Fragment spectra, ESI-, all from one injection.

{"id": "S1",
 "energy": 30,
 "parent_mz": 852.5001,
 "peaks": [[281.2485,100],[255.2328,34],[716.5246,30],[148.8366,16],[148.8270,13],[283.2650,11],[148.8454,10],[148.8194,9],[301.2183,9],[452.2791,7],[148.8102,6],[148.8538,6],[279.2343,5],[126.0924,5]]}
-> A weak lead: PE 36:4, C41H74NO8P, [M+CF3COO]-. This ion alone may not settle the call. Confidence 0.61. Retention time: 11.5 min.
Fragment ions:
  283.2650 = C18H35O2-
  281.2485 = C18H33O2-
  279.2343 = C15H32FO3-
  255.2328 = C16H31O2-
  126.0924 = C7H12NO-

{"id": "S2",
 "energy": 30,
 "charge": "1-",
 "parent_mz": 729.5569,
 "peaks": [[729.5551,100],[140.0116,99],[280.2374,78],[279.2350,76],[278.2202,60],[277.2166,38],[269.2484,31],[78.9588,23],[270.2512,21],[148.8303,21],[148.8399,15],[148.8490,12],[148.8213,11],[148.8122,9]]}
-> Best ion formula, uncertain: C40H78N2O7P-. This ion alone may not settle the call. Confidence 0.62. Retention time: 11.6 min.
Fragment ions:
  729.5551 = C40H78N2O7P- (precursor)
  277.2166 = C18H29O2-
  269.2484 = C17H33O2-
  140.0116 = C2H7NO4P-
  78.9588 = O3P-

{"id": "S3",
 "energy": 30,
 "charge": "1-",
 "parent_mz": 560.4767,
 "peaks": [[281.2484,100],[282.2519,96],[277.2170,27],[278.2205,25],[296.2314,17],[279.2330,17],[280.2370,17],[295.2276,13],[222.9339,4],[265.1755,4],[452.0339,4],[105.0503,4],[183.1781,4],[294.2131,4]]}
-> Ion formula C36H63O4-; adduct and structure open. Class: Fatty Acyls. The selected precursor is its M+1 isotope peak. Confidence 0.98. Retention time: 11.7 min.

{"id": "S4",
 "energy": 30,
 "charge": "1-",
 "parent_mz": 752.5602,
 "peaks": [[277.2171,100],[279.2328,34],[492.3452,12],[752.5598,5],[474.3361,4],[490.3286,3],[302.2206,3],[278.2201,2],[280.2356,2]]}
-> A weak lead: PE O-38:4, C43H80NO7P, [M-H]-. Confidence 0.61. Retention time: 11.7 min.
Fragment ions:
  752.5598 = C43H79NO7P- (precursor)
  492.3452 = C25H51NO6P-
  279.2328 = C18H31O2-
  277.2171 = C18H29O2-

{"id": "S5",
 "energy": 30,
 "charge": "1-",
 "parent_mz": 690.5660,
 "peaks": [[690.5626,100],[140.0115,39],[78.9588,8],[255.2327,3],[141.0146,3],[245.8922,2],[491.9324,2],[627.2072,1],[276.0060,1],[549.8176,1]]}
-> Likely the lipid PE-Cer 36:0;O2 (C38H79N2O6P, [M-H]-). The selected precursor is its M+1 isotope peak. Confidence 0.70. Retention time: 11.7 min.

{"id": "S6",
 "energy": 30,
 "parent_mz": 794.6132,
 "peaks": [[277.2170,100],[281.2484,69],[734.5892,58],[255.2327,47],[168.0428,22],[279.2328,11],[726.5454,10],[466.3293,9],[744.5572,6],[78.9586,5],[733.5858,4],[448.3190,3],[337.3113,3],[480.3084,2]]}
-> A weak lead: SM 36:0;O3, C41H85N2O7P, [M+HCOO]-. The selected precursor is its M+1 isotope peak. Confidence 0.65. The spectrum may be mixed. Retention time: 11.8 min.

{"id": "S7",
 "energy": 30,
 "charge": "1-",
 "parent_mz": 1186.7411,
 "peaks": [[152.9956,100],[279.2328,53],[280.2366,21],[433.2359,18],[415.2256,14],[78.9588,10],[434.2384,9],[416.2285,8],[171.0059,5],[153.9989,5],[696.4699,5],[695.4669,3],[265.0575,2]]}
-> Best ion formula, uncertain: C63H111O16P2-. The selected precursor is its M+1 isotope peak. Confidence 0.73. Retention time: 11.8 min.

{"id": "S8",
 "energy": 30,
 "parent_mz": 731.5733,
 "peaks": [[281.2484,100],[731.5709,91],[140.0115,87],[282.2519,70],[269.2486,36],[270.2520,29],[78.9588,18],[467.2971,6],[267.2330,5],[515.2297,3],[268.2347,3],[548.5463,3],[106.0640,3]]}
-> A weak lead: PE-Cer 38:1;O3, C40H81N2O7P, [M-H]-. Confidence 0.72. The spectrum may be mixed. Retention time: 11.9 min.
Fragment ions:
  731.5709 = C40H80N2O7P- (precursor)
  281.2484 = C18H33O2-
  269.2486 = C17H33O2-
  267.2330 = C17H31O2-
  140.0115 = C2H7NO4P-
  78.9588 = O3P-

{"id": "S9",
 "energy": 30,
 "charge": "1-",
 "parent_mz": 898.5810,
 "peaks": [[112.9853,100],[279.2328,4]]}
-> Best ion formula, uncertain: C46H86NNaO12P-. This ion alone may not settle the call. Confidence 0.78. Retention time: 12.0 min.
Fragment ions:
  279.2328 = C18H31O2-
  112.9853 = C2H2NaO4-

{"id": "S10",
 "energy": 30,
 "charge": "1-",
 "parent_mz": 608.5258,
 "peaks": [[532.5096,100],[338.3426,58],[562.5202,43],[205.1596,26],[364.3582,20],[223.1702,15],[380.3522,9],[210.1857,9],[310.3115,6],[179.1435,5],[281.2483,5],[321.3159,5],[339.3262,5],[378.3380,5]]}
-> Best ion formula, uncertain: C37H70NO5-. Confidence 0.81. Retention time: 12.0 min.
Fragment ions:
  562.5202 = C36H68NO3- (loss of CH2O2)
  532.5096 = C35H66NO2- (loss of C2H4O3)
  380.3522 = C24H46NO2-
  378.3380 = C24H44NO2-
  364.3582 = C24H46NO-
  339.3262 = C22H43O2-
  338.3426 = C22H44NO-
  321.3159 = C22H41O-
  310.3115 = C20H40NO-
  281.2483 = C18H33O2-
  223.1702 = C14H23O2-
  210.1857 = C13H24NO-
  205.1596 = C14H21O-
  179.1435 = C12H19O-

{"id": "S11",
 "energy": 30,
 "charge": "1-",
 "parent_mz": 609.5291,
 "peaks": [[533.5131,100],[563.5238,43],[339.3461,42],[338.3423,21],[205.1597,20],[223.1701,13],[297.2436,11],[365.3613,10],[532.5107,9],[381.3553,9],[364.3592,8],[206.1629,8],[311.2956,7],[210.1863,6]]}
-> Best ion formula, uncertain: C37H70NO5-. The selected precursor is its M+1 isotope peak. Retention time: 12.0 min.

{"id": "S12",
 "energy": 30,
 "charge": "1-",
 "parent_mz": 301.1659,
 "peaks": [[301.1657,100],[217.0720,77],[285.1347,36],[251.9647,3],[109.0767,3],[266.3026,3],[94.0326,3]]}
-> Candidate ion formulas, none certain: C15H25O6- (score 0.89, explains 68%). Top candidate: [M-H]- of C15H26O6. If C15H25O6-: fragments: 285.1347 C14H21O6-, 217.0720 C9H13O6-. Retention time: 12.0 min.

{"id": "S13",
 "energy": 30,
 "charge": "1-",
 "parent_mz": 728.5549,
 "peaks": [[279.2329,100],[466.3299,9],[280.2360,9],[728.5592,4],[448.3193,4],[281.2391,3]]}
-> A weak lead: PE O-36:2, C41H80NO7P, [M-H]-. Confidence 0.50. Retention time: 12.0 min.
Fragment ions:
  728.5592 = C41H79NO7P- (precursor)
  466.3299 = C23H49NO6P-
  279.2329 = C18H31O2-

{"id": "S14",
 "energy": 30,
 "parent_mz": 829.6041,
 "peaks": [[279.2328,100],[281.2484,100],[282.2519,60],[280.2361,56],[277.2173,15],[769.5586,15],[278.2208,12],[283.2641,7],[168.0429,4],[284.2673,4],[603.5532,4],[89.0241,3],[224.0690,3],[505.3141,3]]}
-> Best ion formula, uncertain: C43H87N2NaO9P-. This ion alone may not settle the call. Confidence 0.77. Retention time: 12.0 min.
Fragment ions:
  283.2641 = C18H35O2-
  281.2484 = C18H33O2-
  279.2328 = C18H31O2-
  277.2173 = C18H29O2-

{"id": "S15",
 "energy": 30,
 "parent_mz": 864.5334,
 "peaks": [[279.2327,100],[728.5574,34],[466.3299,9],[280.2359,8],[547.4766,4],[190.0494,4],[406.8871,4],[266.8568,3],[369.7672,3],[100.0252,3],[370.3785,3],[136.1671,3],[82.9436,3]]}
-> A weak lead: LPE 38:5, C43H78NO7P, [M+CF3COO]-. This ion alone may not settle the call. Confidence 0.66. Retention time: 12.1 min.

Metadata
Source: Helicoverpa armigera
Mass spectrometer: Thermo Fusion Tribrid Orbitrap
Study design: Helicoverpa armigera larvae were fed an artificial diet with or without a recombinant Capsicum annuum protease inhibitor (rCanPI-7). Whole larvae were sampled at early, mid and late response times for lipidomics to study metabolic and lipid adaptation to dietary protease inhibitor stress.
Method: negative mode
Time: early response (0.5-6 h)
Medium: artificial diet
Material: whole larvae
Treatment: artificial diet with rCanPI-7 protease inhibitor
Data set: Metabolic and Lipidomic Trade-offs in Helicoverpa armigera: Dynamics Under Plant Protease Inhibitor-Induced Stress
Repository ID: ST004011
